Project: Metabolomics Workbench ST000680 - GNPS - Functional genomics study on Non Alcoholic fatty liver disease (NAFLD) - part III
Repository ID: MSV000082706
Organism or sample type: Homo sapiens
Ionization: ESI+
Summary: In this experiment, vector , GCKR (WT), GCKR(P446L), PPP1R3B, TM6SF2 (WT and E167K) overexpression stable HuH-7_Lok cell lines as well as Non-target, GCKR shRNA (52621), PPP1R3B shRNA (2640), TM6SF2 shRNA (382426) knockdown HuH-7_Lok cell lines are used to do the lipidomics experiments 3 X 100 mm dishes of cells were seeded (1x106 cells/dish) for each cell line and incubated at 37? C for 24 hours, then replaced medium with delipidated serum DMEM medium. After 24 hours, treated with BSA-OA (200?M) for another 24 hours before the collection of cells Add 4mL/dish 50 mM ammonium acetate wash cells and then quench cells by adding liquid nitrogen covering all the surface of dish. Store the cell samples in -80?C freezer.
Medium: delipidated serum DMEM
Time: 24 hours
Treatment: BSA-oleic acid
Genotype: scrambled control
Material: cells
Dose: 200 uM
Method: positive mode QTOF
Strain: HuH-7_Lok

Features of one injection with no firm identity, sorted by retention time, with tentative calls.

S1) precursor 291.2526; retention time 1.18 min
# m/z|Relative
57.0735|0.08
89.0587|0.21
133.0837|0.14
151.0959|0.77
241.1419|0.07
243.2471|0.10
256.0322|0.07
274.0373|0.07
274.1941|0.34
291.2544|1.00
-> C16H35O4+; most likely C16H34O4 as [M+H]+. No structure assigned. A better scan would help confirm this. (p = 0.82).
Structure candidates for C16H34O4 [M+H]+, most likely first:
0.31 2-[2-(2-decoxyethoxy)ethoxy]ethanol, CCCCCCCCCCOCCOCCOCCO
0.05 2-[2-[2-(2-methylnonoxy)ethoxy]ethoxy]ethanol, CCCCCCCC(C)COCCOCCOCCO
0.05 2-[2-[2-(7-methylnonoxy)ethoxy]ethoxy]ethanol, CCC(C)CCCCCCOCCOCCOCCO
0.05 2-[2-[2-(3-methylnonoxy)ethoxy]ethoxy]ethanol, CCCCCCC(C)CCOCCOCCOCCO
0.03 2-[2-[2-(4-methylnonoxy)ethoxy]ethoxy]ethanol, CCCCCC(C)CCCOCCOCCOCCO
0.51 not listed
Annotated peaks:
m/z 291.2544 C16H35O4+ precursor
m/z 151.0959 C6H15O4+ (C10H20 lost)

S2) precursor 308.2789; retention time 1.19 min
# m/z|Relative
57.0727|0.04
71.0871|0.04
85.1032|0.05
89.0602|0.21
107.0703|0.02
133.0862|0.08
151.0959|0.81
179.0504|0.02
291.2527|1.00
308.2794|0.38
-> Ion formula probably C16H38NO4+. (p = 0.69).
Structure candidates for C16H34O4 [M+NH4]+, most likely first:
0.20 2-[2-(2-decoxyethoxy)ethoxy]ethanol, CCCCCCCCCCOCCOCCOCCO
0.04 2-[2-[2-(3-methylnonoxy)ethoxy]ethoxy]ethanol, CCCCCCC(C)CCOCCOCCOCCO
0.04 2-[2-[2-(8-methylnonoxy)ethoxy]ethoxy]ethanol, CC(C)CCCCCCCOCCOCCOCCO
0.03 2-[2-[2-(2-methylnonoxy)ethoxy]ethoxy]ethanol, CCCCCCCC(C)COCCOCCOCCO
0.69 not listed
Annotated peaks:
m/z 308.2794 C16H38NO4+ precursor
m/z 291.2527 C16H35O4+ (NH3 lost)
m/z 151.0959 C6H15O4+ (C10H23N lost)

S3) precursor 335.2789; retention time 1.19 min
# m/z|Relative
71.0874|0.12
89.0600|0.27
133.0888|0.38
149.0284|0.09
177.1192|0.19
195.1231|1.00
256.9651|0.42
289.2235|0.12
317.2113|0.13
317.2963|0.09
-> Ion formula probably C18H39O5+.

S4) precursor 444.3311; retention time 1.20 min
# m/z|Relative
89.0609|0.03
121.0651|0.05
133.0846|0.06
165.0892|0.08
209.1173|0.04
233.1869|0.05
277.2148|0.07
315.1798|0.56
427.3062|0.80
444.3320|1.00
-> [M+NH4]+ of C24H42O6, probably CC(C)(C)CC(C)(C)c1ccc(OCCOCCOCCOCCOCCO)cc1. (p = 0.74).
Structure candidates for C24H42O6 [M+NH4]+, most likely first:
0.74 CC(C)(C)CC(C)(C)c1ccc(OCCOCCOCCOCCOCCO)cc1
0.05 CCCCCC(C)(C)c1ccc(OCCOCCOCCOCCOCCO)cc1
0.21 not listed
Annotated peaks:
m/z 444.3320 C24H46NO6+ precursor
m/z 427.3062 C24H43O6+ (NH3 lost)
m/z 315.1798 C16H27O6+ (piece *c1ccc(OCCOCCOCCOCCOCCO)cc1)
m/z 209.1173 C12H17O3+
m/z 121.0651 C8H9O+

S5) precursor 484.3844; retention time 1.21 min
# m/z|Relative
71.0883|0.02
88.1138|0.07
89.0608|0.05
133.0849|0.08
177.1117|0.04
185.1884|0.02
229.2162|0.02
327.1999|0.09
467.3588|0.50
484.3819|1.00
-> Tentatively CCCCCCCCCCOCCOCCOCCOCCOCCOCCOCCO or a related isomer (C24H50O8, [M+NH4]+). (p = 0.54).
Structure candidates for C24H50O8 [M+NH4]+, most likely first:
0.54 CCCCCCCCCCOCCOCCOCCOCCOCCOCCOCCO
0.06 CC(C)CCCCCCCOCCOCCOCCOCCOCCOCCOCCO
0.40 not listed
Annotated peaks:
m/z 484.3819 C24H54NO8+ precursor
m/z 467.3588 C24H51O8+ (NH3 lost)
m/z 327.1999 C14H31O8+ (C10H23N lost)
m/z 229.2162 C14H29O2+
m/z 185.1884 C12H25O+
m/z 177.1117 C8H17O4+
m/z 133.0849 C6H13O3+

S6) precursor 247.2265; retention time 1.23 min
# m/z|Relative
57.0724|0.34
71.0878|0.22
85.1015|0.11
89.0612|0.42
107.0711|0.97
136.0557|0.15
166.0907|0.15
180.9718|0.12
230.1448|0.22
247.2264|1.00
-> Ion formula probably C14H31O3+. A better scan would help confirm this.

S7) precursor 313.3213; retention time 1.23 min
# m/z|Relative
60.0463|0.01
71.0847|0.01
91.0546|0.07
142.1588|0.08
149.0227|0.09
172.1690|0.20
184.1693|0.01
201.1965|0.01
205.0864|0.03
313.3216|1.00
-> C19H41N2O+; most likely C19H40N2O as [M+H]+. No structure assigned. (p = 0.89).
Annotated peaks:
m/z 313.3216 C19H41N2O+ precursor
m/z 201.1965 C11H25N2O+ (C8H16 lost)
m/z 172.1690 C10H22NO+ (C9H19N lost)
m/z 142.1588 C9H20N+ (C10H21NO lost)
m/z 91.0546 C7H7+

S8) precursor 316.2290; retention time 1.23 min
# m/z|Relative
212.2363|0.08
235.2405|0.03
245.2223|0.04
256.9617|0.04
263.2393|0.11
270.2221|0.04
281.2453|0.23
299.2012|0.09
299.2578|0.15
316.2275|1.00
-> Not annotated.

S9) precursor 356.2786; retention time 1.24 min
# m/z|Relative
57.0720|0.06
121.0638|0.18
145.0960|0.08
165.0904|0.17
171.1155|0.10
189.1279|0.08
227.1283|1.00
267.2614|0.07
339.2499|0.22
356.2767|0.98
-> [M+NH4]+ of C20H34O4, probably CC(C)(C)CC(C)(C)c1ccc(OCCOCCOCCO)cc1. (p = 0.73).
Structure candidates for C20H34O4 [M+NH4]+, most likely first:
0.73 CC(C)(C)CC(C)(C)c1ccc(OCCOCCOCCO)cc1
0.27 not listed
Annotated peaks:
m/z 356.2767 C20H38NO4+ precursor
m/z 227.1283 C12H19O4+ (piece *c1ccc(OCCOCCOCCO)cc1)
m/z 189.1279 C13H17O+ (C7H21NO3 lost)
m/z 171.1155 C13H15+ (C7H23NO4 lost)
m/z 165.0904 C10H13O2+ (C10H25NO2 lost)
m/z 121.0638 C8H9O+

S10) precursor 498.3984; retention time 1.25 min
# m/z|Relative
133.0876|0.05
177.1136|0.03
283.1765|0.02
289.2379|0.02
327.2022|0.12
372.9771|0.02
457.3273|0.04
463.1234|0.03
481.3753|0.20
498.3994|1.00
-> Ion formula probably C25H56NO8+. A better scan would help confirm this. (p = 0.85).
Annotated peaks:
m/z 498.3994 C25H56NO8+ precursor
m/z 481.3753 C25H53O8+ (NH3 lost)
m/z 327.2022 C14H31O8+ (C11H25N lost)
m/z 283.1765 C12H27O7+
m/z 177.1136 C11H15NO+•

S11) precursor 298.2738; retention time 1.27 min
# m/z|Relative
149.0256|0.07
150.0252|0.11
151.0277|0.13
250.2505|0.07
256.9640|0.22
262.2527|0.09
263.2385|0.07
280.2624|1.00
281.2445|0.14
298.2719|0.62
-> C18H36NO2+; most likely C18H35NO2 as [M+H]+. No structure assigned. (p = 0.94).
Annotated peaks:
m/z 298.2719 C18H36NO2+ precursor
m/z 280.2624 C18H34NO+ (H2O lost)
m/z 262.2527 C18H32N+ (2 H2O lost)

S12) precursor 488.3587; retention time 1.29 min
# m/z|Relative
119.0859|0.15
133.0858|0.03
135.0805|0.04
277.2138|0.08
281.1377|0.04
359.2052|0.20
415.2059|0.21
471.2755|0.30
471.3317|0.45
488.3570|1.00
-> [M+NH4]+ of C26H46O7, probably CC(C)(C)CC(C)(C)c1ccc(OCCOCCOCCOCCOCCOCCO)cc1. (p = 0.76).
Structure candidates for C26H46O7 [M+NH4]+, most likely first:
0.76 CC(C)(C)CC(C)(C)c1ccc(OCCOCCOCCOCCOCCOCCO)cc1
0.24 not listed
Annotated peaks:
m/z 488.3570 C26H50NO7+ precursor
m/z 471.3317 C26H47O7+ (NH3 lost)
m/z 359.2052 C18H31O7+ (piece *c1ccc(OCCOCCOCCOCCOCCOCCO)cc1)
m/z 135.0805 C9H11O+
m/z 119.0859 C9H11+

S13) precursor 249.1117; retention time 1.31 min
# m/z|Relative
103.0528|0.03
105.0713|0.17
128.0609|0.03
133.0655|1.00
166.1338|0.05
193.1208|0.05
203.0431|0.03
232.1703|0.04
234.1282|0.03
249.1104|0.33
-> Tentative formulas, best first: C14H17O4+ (46% of fragment height). Top candidate: [M+H]+ of C14H16O4. If C14H17O4+: fragment formulas: 193.1208 C12H17O2+, 133.0655 C9H9O+.

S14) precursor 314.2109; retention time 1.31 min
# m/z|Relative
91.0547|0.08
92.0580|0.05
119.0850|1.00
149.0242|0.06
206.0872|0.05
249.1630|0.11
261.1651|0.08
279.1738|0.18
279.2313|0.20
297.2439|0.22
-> Precursor loses H2O + NH3 to 279.1738. Tentative formulas, best first: C20H28NO2+ (44% of fragment height). Top candidate: [M+H]+ of C20H27NO2. If C20H28NO2+: main product ions: 279.1738 C20H23O+, 261.1651 C20H21+, 249.1630 C19H21+, 119.0850 C9H11+, 91.0547 C7H7+.

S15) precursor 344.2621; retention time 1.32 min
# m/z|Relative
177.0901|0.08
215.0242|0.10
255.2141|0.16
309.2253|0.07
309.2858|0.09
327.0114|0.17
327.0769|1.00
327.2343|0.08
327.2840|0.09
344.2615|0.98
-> Ion formula probably C19H38NO2S+.

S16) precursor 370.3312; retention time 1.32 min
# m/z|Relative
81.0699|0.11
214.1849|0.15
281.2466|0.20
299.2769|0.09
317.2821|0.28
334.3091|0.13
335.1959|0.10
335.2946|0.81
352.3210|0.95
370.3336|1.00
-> C22H44NO3+; most likely C22H43NO3 as [M+H]+. No structure assigned. (p = 0.78).
Annotated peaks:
m/z 370.3336 C22H44NO3+ precursor
m/z 352.3210 C22H42NO2+ (H2O lost)
m/z 335.2946 C22H39O2+ (H2O + NH3 lost)
m/z 334.3091 C22H40NO+ (2 H2O lost)
m/z 317.2821 C22H37O+ (2 H2O + NH3 lost)
m/z 281.2466 C18H33O2+ (C4H11NO lost)
m/z 81.0699 C6H9+

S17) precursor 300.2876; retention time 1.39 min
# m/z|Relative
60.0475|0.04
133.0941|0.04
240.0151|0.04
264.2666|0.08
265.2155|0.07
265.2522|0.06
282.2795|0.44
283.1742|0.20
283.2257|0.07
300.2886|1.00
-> C18H38NO2+; most likely C18H37NO2 as [M+H]+. No structure assigned. (p = 0.72).
Annotated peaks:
m/z 300.2886 C18H38NO2+ precursor
m/z 282.2795 C18H36NO+ (H2O lost)
m/z 265.2522 C18H33O+ (H2O + NH3 lost)
m/z 264.2666 C18H34N+ (2 H2O lost)

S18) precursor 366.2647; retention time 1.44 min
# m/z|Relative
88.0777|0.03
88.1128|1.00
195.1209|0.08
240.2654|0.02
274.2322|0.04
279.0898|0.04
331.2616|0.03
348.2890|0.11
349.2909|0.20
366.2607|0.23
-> Fragments with one fitting formula: 88.1128 C5H14N+. Tentative formulas, best first: C21H36NO4+ (37% of fragment height).

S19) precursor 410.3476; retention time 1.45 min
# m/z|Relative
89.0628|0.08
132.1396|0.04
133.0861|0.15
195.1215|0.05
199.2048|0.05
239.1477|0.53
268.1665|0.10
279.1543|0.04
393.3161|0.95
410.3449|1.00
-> Composition C21H48NO6+; not identified further. A better scan would help confirm this.

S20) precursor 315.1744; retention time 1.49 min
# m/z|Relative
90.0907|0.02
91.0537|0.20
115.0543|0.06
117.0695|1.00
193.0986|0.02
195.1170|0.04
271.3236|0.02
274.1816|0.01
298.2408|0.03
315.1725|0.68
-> Ion formula probably C23H23O+. (p = 0.78).
Annotated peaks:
m/z 315.1725 C23H23O+ precursor
m/z 195.1170 C15H15+ (C8H8O lost)
m/z 117.0695 C9H9+ (C14H14O lost)
m/z 115.0543 C9H7+
m/z 91.0537 C7H7+

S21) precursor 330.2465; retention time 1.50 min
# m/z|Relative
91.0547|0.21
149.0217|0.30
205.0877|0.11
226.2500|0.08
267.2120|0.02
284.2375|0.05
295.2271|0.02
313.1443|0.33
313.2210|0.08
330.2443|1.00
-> Composition C18H36NO2S+; not identified further.

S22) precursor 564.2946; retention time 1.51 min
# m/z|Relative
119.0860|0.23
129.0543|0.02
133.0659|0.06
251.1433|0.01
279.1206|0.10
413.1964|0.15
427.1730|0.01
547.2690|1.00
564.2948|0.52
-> Ion formula probably C33H42NO7+. (p = 0.57).
Annotated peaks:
m/z 564.2948 C33H42NO7+ precursor
m/z 547.2690 C33H39O7+ (NH3 lost)
m/z 413.1964 C24H29O6+ (C9H13NO lost)
m/z 279.1206 C15H19O5+
m/z 119.0860 C9H11+

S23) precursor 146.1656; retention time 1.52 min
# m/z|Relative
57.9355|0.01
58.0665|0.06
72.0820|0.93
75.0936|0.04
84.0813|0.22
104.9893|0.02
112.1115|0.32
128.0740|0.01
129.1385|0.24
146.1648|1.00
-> Ion formula probably C7H20N3+. A better scan would help confirm this.

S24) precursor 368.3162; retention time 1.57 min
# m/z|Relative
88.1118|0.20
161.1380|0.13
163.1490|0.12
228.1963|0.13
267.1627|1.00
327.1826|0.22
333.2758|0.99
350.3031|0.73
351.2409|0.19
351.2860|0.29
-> Fragments with one fitting formula: 163.1490 C12H19+, 88.1118 C5H14N+.

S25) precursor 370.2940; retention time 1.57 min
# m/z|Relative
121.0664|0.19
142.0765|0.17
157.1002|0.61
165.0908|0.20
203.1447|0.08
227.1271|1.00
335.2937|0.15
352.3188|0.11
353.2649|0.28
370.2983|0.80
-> Tentative formulas, best first: C21H40NO4+ (45% of fragment height). Top candidate: [M+NH4]+ of C21H36O4. If C21H40NO4+: fragment formulas: 227.1271 C12H19O4+, 165.0908 C10H13O2+, 157.1002 C12H13+.

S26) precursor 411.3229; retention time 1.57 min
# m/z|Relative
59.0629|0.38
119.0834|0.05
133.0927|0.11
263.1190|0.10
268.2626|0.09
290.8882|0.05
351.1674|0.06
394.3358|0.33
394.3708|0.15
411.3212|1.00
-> No confident match or formula.

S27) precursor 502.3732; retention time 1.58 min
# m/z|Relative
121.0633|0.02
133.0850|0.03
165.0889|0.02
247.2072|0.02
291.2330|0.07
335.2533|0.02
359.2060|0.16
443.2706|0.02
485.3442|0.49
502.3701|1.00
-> C27H52NO7+; most likely C27H48O7 as [M+NH4]+. No structure assigned. A better scan would help confirm this. (p = 0.87).
Structure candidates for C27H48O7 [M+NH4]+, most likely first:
0.21 CCCCCCCCCc1ccc(OCCOCCOCCOCCOCCOCCO)cc1
0.15 CCCCCCC(C)(C)c1ccc(OCCOCCOCCOCCOCCOCCO)cc1
0.07 CCCCCCCCCc1ccccc1OCCOCCOCCOCCOCCOCCO
0.57 not listed
Annotated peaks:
m/z 502.3701 C27H52NO7+ precursor
m/z 485.3442 C27H49O7+ (NH3 lost)
m/z 359.2060 C18H31O7+ (C9H21N lost)

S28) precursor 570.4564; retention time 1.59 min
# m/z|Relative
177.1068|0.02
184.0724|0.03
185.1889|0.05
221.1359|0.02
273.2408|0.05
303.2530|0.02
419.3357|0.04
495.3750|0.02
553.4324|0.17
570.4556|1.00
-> Ion formula probably C29H64NO9+. (p = 0.68).
Structure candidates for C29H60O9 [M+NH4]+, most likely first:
0.06 CCCCCCCCCCOCCOCCOCCOCCOCCOCCCOCCOCCOCC (in silico)
0.04 CCCCCCCCCCOCCOCCOCCOCCOCCOCCOCCOCCOC(C)C
0.90 not listed
Annotated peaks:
m/z 570.4556 C29H64NO9+ precursor
m/z 553.4324 C29H61O9+ (NH3 lost)
m/z 303.2530 C17H35O4+
m/z 273.2408 C16H33O3+
m/z 185.1889 C12H25O+
m/z 184.0724 C9H12O4+•

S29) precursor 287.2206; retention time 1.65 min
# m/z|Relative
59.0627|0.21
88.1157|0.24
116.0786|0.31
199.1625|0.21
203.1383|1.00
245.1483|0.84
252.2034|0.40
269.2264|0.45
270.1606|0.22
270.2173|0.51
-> Ion formula probably C16H31O4+.

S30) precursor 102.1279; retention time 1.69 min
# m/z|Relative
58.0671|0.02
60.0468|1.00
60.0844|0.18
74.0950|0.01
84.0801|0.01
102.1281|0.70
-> Ion formula probably C6H16N+.
